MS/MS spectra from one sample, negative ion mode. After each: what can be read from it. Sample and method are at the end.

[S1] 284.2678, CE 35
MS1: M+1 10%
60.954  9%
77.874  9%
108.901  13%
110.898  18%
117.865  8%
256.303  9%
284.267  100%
Tentative composition C18H35O2-. What was isolated is the M+1 isotope of that ion. Observed at 20.6 min.

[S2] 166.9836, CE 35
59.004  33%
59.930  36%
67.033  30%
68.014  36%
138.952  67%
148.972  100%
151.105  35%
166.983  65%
Reads as inorganic or metal-containing ion. This scan alone may not settle the call. Confidence 0.78. Observed at 20.6 min.

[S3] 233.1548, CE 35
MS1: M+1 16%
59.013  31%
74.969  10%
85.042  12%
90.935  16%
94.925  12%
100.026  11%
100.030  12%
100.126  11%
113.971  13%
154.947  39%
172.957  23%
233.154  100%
Tentative composition C15H21O2-. This scan alone may not settle the call. Observed at 20.6 min.

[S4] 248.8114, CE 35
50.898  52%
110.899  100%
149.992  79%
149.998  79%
Reads as inorganic or metal-containing ion. This scan alone may not settle the call. Confidence 0.78. Observed at 20.6 min.

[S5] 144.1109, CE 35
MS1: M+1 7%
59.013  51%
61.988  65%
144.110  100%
Tentative composition C8H15O2-. What was isolated is the M+1 isotope of that ion. Observed at 20.6 min.

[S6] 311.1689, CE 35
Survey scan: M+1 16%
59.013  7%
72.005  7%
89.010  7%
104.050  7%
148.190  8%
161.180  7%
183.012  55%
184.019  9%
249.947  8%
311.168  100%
Likely formula C17H28O3S ([M-H]-, ion C17H27O3S-). This scan alone may not settle the call. Confidence 0.93. Observed at 20.6 min.
Structure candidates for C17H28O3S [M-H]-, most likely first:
4-undecan-3-ylbenzenesulfonic acid, CCCCCCCCC(CC)c1ccc(S(=O)(=O)O)cc1: 0.12
4-undecan-6-ylbenzenesulfonic acid, CCCCCC(CCCCC)c1ccc(S(=O)(=O)O)cc1: 0.10
C11-LAS, CCCCCCC(CCCC)c1ccc(S(=O)(=O)O)cc1: 0.06
4-undecan-2-ylbenzenesulfonic acid, CCCCCCCCCC(C)c1ccc(S(=O)(=O)O)cc1: 0.06
something else: 0.66
Peak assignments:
59.013 C2H3O2-
183.012 C8H7O3S-
184.019 C8H8O3S-•
311.168 C17H27O3S- precursor

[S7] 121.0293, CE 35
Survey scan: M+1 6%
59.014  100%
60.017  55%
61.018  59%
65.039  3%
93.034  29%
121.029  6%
Likely formula C7H6O2 ([M-H]-, ion C7H5O2-). Observed at 20.6 min.

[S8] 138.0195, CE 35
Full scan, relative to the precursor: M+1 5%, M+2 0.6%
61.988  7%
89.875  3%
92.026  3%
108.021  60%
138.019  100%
The ion is C6H4NO3-. Observed at 20.6 min.

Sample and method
Organism or sample type: Vibrio cholerae
Instrument: Thermo Fusion Orbitrap
Method: hilic neg
Material: bacterial cells
Strain: N16961 background
Sample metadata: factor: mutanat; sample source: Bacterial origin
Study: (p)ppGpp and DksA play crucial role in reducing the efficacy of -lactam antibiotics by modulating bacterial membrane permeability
